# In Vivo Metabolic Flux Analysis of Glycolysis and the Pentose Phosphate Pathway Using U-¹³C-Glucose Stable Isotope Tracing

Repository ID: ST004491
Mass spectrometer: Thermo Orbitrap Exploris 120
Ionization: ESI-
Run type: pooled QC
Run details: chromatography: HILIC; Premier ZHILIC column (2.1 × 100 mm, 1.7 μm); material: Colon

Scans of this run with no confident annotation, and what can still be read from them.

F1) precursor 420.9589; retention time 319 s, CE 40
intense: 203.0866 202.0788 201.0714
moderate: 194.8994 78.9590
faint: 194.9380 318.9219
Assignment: Formula candidates: C17H11BrClN2O4- 0.23. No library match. The spectrum may be mixed.

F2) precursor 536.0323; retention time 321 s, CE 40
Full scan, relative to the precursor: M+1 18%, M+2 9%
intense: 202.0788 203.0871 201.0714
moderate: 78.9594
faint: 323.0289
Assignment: Formula candidates: C13H20N3O16P2- 0.70. Top candidate: [M-H]- of C13H21N3O16P2. If C13H20N3O16P2-: fragments: 323.0289 C9H12N2O9P-, 78.9594 O3P-. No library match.

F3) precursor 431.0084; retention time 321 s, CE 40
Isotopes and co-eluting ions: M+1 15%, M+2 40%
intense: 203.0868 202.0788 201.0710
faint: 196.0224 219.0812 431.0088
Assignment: Formula candidates: C19H13O8P2- 0.48. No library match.

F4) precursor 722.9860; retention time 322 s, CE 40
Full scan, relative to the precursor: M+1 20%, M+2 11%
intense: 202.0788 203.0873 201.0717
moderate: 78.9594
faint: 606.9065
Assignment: Formula candidates: C21H17N4O21P2- 0.44. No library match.

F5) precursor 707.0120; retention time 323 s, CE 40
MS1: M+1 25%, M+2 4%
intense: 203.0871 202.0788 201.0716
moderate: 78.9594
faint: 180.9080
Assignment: Formula candidates: C24H20O23P- 0.57. Top candidate: [M-H]- of C24H21O23P. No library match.

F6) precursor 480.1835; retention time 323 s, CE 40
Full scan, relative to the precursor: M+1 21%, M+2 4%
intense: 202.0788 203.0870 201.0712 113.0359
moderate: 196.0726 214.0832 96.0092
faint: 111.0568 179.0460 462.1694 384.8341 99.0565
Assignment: Formula candidates: C18H30N3O12- 0.46. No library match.

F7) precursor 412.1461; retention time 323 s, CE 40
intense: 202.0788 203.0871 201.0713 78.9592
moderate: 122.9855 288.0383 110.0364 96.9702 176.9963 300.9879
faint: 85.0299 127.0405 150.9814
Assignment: Formula candidates: C18H27N3O4PS- 0.28. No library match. The spectrum may be mixed.

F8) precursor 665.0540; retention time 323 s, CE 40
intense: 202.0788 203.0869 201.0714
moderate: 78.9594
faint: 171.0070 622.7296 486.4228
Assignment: Formula candidates: C27H22O18P- 0.83. Top candidate: [M-H]- of C27H23O18P. If C27H22O18P-: fragments: 171.0070 C3H8O6P-, 78.9594 O3P-. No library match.

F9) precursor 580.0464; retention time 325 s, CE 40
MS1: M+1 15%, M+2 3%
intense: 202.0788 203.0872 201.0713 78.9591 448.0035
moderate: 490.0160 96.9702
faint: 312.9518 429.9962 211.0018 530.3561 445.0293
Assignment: [M+Na-2H]- of C15H23N5O14P2; probably Adenosine 5'-diphosphoribose, Nc1ncnc2c1ncn2C1OC(COP(=O)(O)OP(=O)(O)OCC2OC(O)C(O)C2O)C(O)C1O or a near isomer. This ion alone may not settle the call.
Assigned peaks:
- 429.9962 C12H10N5O9P2-
- 96.9702 H2O4P-
- 78.9591 O3P-

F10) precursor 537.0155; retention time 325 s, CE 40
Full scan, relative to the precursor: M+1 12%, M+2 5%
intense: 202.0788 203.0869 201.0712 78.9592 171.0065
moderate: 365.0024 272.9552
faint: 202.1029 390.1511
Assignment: Formula candidates: C13H19N2O17P2- 0.79. Top candidate: [M-H]- of C13H20N2O17P2. If C13H19N2O17P2-: assigned ions: 365.0024 C10H10N2O11P-, 171.0065 C3H8O6P-, 78.9592 O3P-. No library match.

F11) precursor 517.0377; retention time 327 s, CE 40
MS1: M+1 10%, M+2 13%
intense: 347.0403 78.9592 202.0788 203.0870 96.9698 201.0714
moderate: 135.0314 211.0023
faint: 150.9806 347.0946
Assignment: Formula candidates: C13H19N4O14P2- 0.66. Top candidate: [M-H]- of C13H20N4O14P2. If C13H19N4O14P2-: assigned ions: 347.0403 C10H12N4O8P-, 135.0314 C5H3N4O-, 96.9698 H2O4P-, 78.9592 O3P-. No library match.

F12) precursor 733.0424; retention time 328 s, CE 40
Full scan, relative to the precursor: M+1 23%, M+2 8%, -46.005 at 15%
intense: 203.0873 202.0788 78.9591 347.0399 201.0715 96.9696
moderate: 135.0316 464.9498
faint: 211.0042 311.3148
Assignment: Formula candidates: C24H23N4O19P2- 0.46. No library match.

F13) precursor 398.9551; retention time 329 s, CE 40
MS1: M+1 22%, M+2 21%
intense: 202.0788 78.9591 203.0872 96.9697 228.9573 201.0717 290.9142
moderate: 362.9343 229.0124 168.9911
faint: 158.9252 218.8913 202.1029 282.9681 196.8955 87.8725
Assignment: Reads as inorganic or metal-containing ion.

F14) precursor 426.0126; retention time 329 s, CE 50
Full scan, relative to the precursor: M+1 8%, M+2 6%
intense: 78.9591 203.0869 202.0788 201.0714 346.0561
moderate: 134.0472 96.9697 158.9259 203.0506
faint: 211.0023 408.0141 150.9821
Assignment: Likely Adenosine 5'-phosphosulfate, Nc1ncnc2c1ncn2C1OC(COP(=O)(O)OS(=O)(=O)O)C(O)C1O (C10H14N5O10PS, [M-H]-).

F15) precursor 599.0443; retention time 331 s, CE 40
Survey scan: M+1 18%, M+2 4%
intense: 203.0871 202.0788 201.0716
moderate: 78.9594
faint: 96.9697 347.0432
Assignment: C16H26ClN2O16P2-; most likely C16H26N2O16P2 as [M+Cl]-. No structure assigned. This ion alone may not settle the call.

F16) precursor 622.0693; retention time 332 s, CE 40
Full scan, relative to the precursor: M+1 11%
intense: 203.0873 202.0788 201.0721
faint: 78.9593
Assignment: Formula candidates: C17H26N3O18P2- 0.38. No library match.
